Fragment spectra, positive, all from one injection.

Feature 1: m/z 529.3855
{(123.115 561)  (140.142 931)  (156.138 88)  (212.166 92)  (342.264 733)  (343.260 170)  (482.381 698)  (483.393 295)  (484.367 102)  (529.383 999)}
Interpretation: Losses from the precursor: CH3NO to 484.367. Ion formula probably C28H53N2O7+. Confidence 0.58. RT = 4.9 min

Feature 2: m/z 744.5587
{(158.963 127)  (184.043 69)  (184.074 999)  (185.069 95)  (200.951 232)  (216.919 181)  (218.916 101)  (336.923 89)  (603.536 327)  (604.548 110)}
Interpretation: Losses from the precursor: C2H8NO4P to 603.536. Ion formula probably C41H79NO8P+. Class: Glycerophospholipids. A better scan would help confirm this. Confidence 0.88. RT = 8.5 min

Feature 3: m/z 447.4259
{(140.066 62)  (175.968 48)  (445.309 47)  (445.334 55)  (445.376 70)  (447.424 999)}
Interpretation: The ion is C27H56N2NaO+. Another ion of the same compound would help confirm this. RT = 9.1 min

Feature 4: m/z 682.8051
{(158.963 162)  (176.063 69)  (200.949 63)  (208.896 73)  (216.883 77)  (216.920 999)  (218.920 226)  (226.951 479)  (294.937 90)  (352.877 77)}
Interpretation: Likely inorganic or metal-containing ion. Confidence 0.80. RT = 9.3 min

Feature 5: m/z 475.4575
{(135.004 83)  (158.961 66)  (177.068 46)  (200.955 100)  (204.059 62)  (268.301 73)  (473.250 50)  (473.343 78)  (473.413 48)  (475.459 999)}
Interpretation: The ion is C29H60N2NaO+. Another ion of the same compound would help confirm this. RT = 9.6 min

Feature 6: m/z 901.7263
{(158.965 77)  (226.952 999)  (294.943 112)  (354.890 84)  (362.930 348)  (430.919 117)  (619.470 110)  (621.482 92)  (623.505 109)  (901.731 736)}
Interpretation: Assigned ions: 623.505 C41H67O4+, 621.482 C41H65O4+, 619.470 C41H63O4+. Ion formula probably C59H97O6+. Some main peaks are unassigned, so the spectrum may be mixed. RT = 11.8 min

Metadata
Source given for the study: animalia
MS platform: maXis
Preparation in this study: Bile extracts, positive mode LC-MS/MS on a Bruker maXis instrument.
Material: bile
Method: positive mode LC-MS/MS, maXis
Title: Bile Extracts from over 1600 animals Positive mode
